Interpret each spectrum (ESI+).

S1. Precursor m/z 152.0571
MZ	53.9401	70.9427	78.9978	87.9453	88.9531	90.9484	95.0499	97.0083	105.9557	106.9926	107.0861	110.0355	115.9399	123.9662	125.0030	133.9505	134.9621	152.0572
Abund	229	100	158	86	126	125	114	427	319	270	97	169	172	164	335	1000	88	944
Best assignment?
Ion formula probably C5H6N5O+. The call may need more than this one scan. Some main peaks are unassigned, so the spectrum may be mixed. Elutes at 5.1 min.

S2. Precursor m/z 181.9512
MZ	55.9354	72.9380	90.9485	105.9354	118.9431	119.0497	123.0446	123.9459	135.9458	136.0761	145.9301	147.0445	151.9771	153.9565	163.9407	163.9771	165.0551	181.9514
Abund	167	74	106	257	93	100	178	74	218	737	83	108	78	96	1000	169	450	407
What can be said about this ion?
Reads as inorganic or metal-containing ion. Elutes at 5.1 min.

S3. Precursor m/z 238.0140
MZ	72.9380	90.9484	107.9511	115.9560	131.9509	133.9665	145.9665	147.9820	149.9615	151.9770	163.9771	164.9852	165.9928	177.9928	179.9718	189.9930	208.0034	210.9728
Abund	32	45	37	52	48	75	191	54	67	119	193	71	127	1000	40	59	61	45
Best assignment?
Reads as inorganic or metal-containing ion. Elutes at 5.1 min.

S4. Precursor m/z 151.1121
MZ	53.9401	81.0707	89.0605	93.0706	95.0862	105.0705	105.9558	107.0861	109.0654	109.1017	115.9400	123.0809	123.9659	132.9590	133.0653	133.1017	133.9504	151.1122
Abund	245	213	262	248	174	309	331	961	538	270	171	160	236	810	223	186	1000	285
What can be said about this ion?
Composition C10H15O+; not identified further. Elutes at 5.1 min.

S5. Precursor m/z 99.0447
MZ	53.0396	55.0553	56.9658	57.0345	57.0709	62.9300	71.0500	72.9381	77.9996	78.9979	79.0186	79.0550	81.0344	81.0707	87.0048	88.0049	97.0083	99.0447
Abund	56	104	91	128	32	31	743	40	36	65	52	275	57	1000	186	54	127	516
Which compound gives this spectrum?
Ion formula probably C5H7O2+. Elutes at 5.1 min.

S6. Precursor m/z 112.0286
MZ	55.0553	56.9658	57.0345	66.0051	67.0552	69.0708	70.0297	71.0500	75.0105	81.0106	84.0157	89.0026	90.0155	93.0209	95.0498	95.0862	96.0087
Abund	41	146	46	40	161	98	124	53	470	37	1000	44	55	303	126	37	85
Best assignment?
Fragments with one fitting formula: 96.0087 C4H2NO2+, 70.0297 C3H4NO+. Elutes at 5.1 min.

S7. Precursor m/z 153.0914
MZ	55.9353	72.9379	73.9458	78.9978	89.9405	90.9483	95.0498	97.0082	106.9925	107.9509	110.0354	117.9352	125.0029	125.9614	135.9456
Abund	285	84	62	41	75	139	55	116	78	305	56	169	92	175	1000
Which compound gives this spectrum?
Composition C9H13O2+; not identified further. Another ion of the same compound would help confirm this. Some main peaks are unassigned, so the spectrum may be mixed. Elutes at 5.1 min.

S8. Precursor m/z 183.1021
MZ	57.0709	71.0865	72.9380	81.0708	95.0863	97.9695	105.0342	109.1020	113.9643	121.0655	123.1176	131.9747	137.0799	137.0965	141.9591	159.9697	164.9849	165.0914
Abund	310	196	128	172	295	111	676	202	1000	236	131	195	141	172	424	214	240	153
assignment	C4H9+	C5H11+	-	C6H9+	C7H11+ loss of C3H4O3	-	C7H5O+ loss of C3H10O2	C8H13+ loss of C2H2O3	-	C8H9O+ loss of C2H6O2	-	-	-	C9H13O+ loss of CH2O2	-	-	-	C10H13O2+ loss of H2O
What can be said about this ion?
Ion C10H15O3+, likely [M+H]+ of C10H14O3; structure open. Elutes at 5.1 min.

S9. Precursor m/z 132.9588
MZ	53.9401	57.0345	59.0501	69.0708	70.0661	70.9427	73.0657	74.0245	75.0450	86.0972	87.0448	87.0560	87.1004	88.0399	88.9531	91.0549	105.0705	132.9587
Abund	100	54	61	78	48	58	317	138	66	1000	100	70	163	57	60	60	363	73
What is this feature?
No confident match or formula. Elutes at 5.1 min.

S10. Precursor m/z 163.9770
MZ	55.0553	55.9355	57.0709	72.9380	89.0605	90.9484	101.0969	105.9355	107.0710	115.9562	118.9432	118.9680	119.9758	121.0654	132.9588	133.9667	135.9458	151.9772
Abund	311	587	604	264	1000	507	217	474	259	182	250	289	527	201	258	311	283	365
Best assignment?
Reads as inorganic or metal-containing ion. Elutes at 5.2 min.

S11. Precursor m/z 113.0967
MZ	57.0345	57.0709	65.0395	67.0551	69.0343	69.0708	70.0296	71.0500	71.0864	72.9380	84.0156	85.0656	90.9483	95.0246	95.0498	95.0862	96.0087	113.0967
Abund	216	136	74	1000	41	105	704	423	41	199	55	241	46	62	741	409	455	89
assignment	C3H5O+ loss of C4H8	C4H9+ loss of C3H4O	C5H5+ loss of C2H8O	C5H7+ loss of C2H6O	C4H5O+ loss of C3H8	C5H9+ loss of C2H4O	-	C4H7O+ loss of C3H6	C5H11+ loss of C2H2O	-	-	C5H9O+ loss of C2H4	-	-	-	C7H11+ loss of H2O	-	precursor
Which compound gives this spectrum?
Ion C7H13O+, likely [M+H]+ of C7H12O; structure open. Elutes at 5.2 min.
Ranked candidates for C7H12O [M+H]+: 0.18 4-Heptenal, CCC=CCCC=O | 0.11 2-methylcyclohexanone, CC1CCCCC1=O | 0.08 1-Hepten-3-one, C=CC(=O)CCCC | 0.07 1,6-Heptadien-4-ol, C=CCC(O)CC=C | 0.04 3-methylhexa-1,5-dien-3-ol, C=CCC(C)(O)C=C | 0.52 something else

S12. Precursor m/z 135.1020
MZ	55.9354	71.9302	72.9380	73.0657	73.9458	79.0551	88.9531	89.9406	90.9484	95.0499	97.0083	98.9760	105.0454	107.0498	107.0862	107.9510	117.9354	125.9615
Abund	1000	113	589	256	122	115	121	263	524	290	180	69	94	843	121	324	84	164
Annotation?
Ion C6H15O3+, likely [M+H]+ of C6H14O3; structure open. Some main peaks are unassigned, so the spectrum may be mixed. Elutes at 5.2 min.

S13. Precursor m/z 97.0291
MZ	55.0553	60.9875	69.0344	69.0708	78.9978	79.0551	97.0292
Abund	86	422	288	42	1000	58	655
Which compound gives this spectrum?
Ion formula probably C5H5O2+. Another ion of the same compound would help confirm this. Elutes at 5.2 min.

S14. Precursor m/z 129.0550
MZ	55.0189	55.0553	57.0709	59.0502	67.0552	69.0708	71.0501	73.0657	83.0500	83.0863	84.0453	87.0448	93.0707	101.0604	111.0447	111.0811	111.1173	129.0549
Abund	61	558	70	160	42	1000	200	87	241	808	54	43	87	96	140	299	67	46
assignment	C3H3O+ loss of C3H6O2	C4H7+ loss of C2H2O3	C4H9+ loss of C2O3	C3H7O+ loss of C3H2O2	C5H7+ loss of CH2O3	-	C4H7O+ loss of C2H2O2	C4H9O+ loss of C2O2	C5H7O+ loss of CH2O2	-	-	C4H7O2+ loss of C2H2O	-	C5H9O2+ loss of CO	C6H7O2+ loss of H2O	-	-	precursor
What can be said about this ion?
Ion C6H9O3+, likely [M+H]+ of C6H8O3; structure open. Elutes at 5.2 min.

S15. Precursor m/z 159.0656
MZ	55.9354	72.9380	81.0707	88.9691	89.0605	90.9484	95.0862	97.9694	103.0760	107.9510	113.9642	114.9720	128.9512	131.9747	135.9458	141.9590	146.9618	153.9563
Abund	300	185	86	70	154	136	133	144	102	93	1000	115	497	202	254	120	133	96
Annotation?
Ion C7H11O4+, likely [M+H]+ of C7H10O4; structure open. Some main peaks are unassigned, so the spectrum may be mixed. Elutes at 5.2 min.

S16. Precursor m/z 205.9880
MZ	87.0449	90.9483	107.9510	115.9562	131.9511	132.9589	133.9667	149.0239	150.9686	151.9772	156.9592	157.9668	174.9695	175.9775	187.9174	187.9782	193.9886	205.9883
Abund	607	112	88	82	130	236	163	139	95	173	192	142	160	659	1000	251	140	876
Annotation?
Reads as inorganic or metal-containing ion. Elutes at 5.2 min.

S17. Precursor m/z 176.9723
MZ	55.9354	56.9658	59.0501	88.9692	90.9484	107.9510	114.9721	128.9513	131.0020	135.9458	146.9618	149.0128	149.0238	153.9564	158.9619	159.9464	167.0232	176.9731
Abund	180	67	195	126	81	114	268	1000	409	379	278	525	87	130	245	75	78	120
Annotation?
Reads as inorganic or metal-containing ion. Elutes at 5.2 min.

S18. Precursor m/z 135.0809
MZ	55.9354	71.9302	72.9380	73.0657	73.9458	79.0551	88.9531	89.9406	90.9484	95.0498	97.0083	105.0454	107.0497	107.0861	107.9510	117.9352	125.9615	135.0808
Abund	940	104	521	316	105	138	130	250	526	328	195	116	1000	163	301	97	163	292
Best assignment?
Composition C9H11O+; not identified further. A better scan would help confirm this. Some main peaks are unassigned, so the spectrum may be mixed. Elutes at 5.2 min.

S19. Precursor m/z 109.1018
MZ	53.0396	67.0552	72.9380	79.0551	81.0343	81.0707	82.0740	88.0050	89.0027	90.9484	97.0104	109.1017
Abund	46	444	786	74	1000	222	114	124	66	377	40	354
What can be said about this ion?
Composition C8H13+; not identified further. Another ion of the same compound would help confirm this. Some main peaks are unassigned, so the spectrum may be mixed. Elutes at 5.2 min.

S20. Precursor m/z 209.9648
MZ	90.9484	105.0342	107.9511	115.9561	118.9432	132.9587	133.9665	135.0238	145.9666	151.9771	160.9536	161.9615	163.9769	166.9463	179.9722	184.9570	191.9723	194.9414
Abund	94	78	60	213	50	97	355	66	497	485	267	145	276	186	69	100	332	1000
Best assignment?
Reads as inorganic or metal-containing ion. Elutes at 5.2 min.

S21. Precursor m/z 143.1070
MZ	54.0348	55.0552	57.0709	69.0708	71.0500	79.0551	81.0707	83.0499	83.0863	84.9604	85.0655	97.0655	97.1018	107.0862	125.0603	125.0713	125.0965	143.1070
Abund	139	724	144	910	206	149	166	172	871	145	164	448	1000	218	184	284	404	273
assignment	-	C4H7+ loss of C4H8O2	C4H9+ loss of C4H6O2	C5H9+ loss of C3H6O2	C4H7O+ loss of C4H8O	C6H7+ loss of C2H8O2	C6H9+ loss of C2H6O2	C5H7O+ loss of C3H8O	C6H11+ loss of C2H4O2	-	C5H9O+ loss of C3H6O	C6H9O+ loss of C2H6O	C7H13+ loss of CH2O2	C8H11+ loss of 2 H2O	-	-	C8H13O+ loss of H2O	precursor
What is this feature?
Ion C8H15O2+, likely [M+H]+ of C8H14O2; structure open. Elutes at 5.3 min.

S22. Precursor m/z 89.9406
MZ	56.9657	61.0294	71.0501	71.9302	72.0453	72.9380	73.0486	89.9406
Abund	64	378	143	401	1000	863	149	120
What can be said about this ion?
Losses from the precursor: H2O to 71.9302. Elutes at 5.3 min.

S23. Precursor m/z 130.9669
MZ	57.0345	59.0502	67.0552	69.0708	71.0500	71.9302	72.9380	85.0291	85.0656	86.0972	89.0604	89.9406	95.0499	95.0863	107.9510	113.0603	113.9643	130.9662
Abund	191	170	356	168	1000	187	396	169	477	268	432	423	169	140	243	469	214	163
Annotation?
Not annotated. Elutes at 5.3 min.

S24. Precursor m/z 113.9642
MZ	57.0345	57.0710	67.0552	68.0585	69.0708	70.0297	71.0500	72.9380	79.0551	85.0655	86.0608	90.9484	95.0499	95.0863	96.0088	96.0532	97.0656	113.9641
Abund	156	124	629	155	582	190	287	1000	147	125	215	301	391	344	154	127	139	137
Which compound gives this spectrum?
Likely iron adduct ion: FeC2H4NO+. A better scan would help confirm this. Elutes at 5.3 min.

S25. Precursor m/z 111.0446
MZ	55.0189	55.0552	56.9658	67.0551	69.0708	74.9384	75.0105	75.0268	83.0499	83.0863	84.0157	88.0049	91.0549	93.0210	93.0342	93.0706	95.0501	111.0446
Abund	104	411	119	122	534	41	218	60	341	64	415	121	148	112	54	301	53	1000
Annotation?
Ion formula probably C6H7O2+. A better scan would help confirm this. Elutes at 5.3 min.

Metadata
Source given for the study: C57BL/6
MS platform: Q-Exactive
Study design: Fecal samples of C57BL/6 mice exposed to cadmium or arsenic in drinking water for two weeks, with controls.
Sample metadata: method: nanoLC Q-Exactive positive DDA
Title: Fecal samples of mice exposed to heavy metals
